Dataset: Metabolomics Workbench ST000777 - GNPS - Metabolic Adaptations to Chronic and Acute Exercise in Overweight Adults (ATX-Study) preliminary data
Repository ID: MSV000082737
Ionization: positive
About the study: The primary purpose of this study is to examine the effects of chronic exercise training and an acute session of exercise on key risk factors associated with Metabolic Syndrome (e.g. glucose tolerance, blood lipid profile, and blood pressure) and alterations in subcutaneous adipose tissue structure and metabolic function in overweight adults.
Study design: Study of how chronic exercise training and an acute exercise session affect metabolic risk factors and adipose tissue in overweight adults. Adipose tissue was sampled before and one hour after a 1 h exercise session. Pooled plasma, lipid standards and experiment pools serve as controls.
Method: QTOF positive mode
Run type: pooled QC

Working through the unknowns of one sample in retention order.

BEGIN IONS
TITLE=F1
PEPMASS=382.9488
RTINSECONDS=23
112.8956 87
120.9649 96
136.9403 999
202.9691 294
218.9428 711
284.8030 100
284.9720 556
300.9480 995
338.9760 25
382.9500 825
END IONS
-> Likely inorganic or metal-containing ion. Estimated probability 0.80.

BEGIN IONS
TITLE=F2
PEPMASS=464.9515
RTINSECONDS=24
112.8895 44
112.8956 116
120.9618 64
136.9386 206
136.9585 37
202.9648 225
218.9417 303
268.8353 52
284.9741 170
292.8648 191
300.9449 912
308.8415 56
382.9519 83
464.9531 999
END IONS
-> Likely inorganic or metal-containing ion. Estimated probability 0.80.

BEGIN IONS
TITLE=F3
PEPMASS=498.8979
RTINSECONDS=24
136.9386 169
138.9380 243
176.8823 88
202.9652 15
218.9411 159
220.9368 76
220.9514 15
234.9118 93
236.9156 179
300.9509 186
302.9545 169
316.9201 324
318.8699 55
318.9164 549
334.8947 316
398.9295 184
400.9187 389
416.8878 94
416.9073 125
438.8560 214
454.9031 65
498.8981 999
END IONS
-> Likely inorganic or metal-containing ion. This scan alone may not settle the call. Estimated probability 0.70.

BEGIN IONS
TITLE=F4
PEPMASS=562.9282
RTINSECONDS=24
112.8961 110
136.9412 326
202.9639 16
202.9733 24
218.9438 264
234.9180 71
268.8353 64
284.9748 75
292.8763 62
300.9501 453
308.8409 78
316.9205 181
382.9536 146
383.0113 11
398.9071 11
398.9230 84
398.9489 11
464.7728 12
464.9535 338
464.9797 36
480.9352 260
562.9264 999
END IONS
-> Likely inorganic or metal-containing ion. Estimated probability 0.80.

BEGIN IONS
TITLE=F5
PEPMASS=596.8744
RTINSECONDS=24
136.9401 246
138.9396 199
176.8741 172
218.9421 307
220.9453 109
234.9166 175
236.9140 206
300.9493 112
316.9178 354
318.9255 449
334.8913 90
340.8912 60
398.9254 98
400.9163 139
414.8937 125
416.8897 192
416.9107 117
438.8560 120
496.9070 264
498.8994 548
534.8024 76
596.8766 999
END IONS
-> Likely inorganic or metal-containing ion. Estimated probability 0.80.

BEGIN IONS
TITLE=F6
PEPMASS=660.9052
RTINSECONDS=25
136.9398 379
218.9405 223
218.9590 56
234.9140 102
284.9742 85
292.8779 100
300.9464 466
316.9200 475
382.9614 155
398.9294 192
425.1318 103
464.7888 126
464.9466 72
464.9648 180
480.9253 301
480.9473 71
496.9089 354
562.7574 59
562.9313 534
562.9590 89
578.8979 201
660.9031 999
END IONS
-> Likely inorganic or metal-containing ion. Estimated probability 0.80.

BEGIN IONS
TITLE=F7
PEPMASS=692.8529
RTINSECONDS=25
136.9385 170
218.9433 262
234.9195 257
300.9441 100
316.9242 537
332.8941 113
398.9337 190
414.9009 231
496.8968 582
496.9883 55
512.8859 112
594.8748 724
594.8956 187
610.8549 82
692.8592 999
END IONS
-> Likely inorganic or metal-containing ion. Estimated probability 0.80.

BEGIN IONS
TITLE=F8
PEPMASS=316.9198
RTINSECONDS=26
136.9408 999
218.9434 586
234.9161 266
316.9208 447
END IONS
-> Reads as salt cluster ion (C4H9O8PNaK2+). Estimated probability 0.97.

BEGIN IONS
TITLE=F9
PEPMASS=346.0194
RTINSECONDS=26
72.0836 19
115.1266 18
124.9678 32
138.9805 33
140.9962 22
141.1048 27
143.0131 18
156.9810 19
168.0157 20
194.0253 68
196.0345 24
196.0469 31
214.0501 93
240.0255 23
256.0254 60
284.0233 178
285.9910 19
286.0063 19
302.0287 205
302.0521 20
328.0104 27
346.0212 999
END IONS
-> Likely metal adduct ion. Estimated probability 0.65.

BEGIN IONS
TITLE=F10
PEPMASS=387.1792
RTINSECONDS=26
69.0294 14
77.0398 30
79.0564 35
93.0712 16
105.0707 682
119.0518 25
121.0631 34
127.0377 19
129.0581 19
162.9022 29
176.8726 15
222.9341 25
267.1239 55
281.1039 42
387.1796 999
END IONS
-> Tentatively Cc1ccc(C2OC3COC(c4ccc(C)cc4)OC3C(C(O)CO)O2)cc1 (C22H26O6, [M+H]+). This scan alone may not settle the call. Estimated probability 0.53.
Candidates for C22H26O6 [M+H]+, with the chance of each: 53% Cc1ccc(C2OC3COC(c4ccc(C)cc4)OC3C(C(O)CO)O2)cc1 | 4% Cc1ccc(COC2OC3COC(c4ccc(C)cc4)OC3C(O)C2O)cc1 | 43% not listed
Assigned peaks: 77.0398 C6H5+ | 105.0707 C8H9+ | 267.1239 C14H19O5+ | 281.1039 C14H17O6+ | 387.1796 C22H27O6+ precursor

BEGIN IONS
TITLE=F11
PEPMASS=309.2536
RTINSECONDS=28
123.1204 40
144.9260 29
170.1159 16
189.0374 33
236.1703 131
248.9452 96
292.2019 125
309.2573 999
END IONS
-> Ion formula probably C18H33N2O2+. This scan alone may not settle the call.

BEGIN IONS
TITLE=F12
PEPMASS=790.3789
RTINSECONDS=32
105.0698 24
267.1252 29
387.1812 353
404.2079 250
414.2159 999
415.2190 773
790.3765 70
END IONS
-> Ion formula probably C44H56NO12+. This ion alone may not settle the call. Estimated probability 0.68.
Assigned peaks: 387.1812 C22H27O6+ | 404.2079 C22H30NO6+ | 414.2159 C20H32NO8+ | 415.2190 C17H35O11+ | 790.3765 C44H56NO12+ precursor

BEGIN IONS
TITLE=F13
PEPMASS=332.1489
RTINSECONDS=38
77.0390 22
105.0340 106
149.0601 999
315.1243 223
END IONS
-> [M+NH4]+ of C18H18O5, probably Diethylene glycol dibenzoate, O=C(OCCOCCOC(=O)c1ccccc1)c1ccccc1. Estimated probability 0.87.
Candidates for C18H18O5 [M+NH4]+, with the chance of each: 87% Diethylene glycol dibenzoate, O=C(OCCOCCOC(=O)c1ccccc1)c1ccccc1 | 13% not listed
Assigned peaks: 105.0340 C7H5O+ benzoyl | 149.0601 C9H9O2+ | 315.1243 C18H19O5+

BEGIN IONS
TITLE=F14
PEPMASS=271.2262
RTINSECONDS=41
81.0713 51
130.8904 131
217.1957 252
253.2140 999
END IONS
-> Ion formula probably C16H31O3+.

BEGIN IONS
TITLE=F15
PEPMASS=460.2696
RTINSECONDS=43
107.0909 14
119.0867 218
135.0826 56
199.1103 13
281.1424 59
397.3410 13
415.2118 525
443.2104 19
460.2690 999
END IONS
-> Ion formula probably C26H38NO6+. Estimated probability 0.59.
Assigned peaks: 119.0867 C9H11+ | 281.1424 C18H19NO2+• | 415.2118 C24H31O6+ | 460.2690 C26H38NO6+ precursor

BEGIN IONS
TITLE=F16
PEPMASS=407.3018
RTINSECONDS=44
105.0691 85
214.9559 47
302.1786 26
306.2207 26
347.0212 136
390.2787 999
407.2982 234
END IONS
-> Ion C22H39N4O3+, likely [M+NH4]+ of C22H35N3O3; structure open. This scan alone may not settle the call. Estimated probability 0.72.
Assigned peaks: 390.2787 C22H36N3O3+

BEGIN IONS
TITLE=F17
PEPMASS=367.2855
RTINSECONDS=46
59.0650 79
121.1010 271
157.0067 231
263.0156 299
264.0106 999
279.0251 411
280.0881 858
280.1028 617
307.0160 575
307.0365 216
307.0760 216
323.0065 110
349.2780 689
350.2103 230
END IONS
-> Ion formula probably C22H39O4+. This ion alone may not settle the call.

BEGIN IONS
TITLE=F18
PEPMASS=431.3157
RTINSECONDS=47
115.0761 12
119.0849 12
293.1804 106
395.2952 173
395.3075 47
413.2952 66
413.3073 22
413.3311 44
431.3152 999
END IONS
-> Ion formula probably C27H43O4+.

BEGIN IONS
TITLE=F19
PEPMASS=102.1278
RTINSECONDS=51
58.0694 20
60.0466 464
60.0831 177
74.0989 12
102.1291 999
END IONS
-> Ion formula probably C6H16N+.

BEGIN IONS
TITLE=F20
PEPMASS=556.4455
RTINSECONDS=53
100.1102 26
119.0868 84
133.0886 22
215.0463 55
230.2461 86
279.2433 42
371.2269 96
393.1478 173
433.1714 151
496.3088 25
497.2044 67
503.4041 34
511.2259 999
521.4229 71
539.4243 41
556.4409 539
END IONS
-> Ion formula probably C28H62NO9+. Some main peaks are unassigned, so the spectrum may be mixed.

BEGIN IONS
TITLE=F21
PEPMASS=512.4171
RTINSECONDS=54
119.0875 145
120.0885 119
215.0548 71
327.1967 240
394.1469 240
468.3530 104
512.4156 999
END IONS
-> Ion formula probably C26H58NO8+. This scan alone may not settle the call.

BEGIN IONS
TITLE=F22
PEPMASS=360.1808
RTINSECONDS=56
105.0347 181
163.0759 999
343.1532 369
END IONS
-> [M+NH4]+ of C20H22O5; a weak lead is Di(propylene glycol) dibenzoate, CC(COCC(C)OC(=O)c1ccccc1)OC(=O)c1ccccc1 or something close to it. Estimated probability 0.58.
Candidates for C20H22O5 [M+NH4]+, with the chance of each: 40% Di(propylene glycol) dibenzoate, CC(COCC(C)OC(=O)c1ccccc1)OC(=O)c1ccccc1 | 8% 3-(3-benzoyloxypropoxy)propyl benzoate, O=C(OCCCOCCCOC(=O)c1ccccc1)c1ccccc1 | 4% 2-(2-benzoyloxypropoxy)propyl benzoate, CC(COC(=O)c1ccccc1)OCC(C)OC(=O)c1ccccc1 | 3% 2-(1-benzoyloxypropan-2-yloxy)propyl benzoate, CC(COC(=O)c1ccccc1)OC(C)COC(=O)c1ccccc1 | 45% not listed
Assigned peaks: 105.0347 C7H5O+ | 163.0759 C10H11O2+ | 343.1532 C20H23O5+
